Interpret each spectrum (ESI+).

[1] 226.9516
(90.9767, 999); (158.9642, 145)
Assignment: Likely salt cluster ion: C3HO4F3Na3+. tR 2.1 min.

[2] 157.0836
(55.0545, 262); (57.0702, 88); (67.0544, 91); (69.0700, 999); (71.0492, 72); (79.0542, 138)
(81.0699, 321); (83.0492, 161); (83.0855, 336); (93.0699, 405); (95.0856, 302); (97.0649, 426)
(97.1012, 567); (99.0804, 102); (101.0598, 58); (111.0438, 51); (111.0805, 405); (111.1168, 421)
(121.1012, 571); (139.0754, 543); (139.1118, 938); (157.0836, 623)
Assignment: Ion C6H14NaO3+, likely [M+Na]+ of C6H14O3; structure open. tR 2.2 min.

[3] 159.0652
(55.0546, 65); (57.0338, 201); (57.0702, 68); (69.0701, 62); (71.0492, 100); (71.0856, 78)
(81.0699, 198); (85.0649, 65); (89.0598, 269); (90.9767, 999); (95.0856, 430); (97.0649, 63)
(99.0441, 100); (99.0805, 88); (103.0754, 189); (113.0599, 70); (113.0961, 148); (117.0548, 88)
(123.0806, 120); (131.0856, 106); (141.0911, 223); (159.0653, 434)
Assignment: Ion C7H11O4+, likely [M+H]+ of C7H10O4; structure open. tR 2.2 min.

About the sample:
Sample: method: laboratory 24; run type: blank
Dataset: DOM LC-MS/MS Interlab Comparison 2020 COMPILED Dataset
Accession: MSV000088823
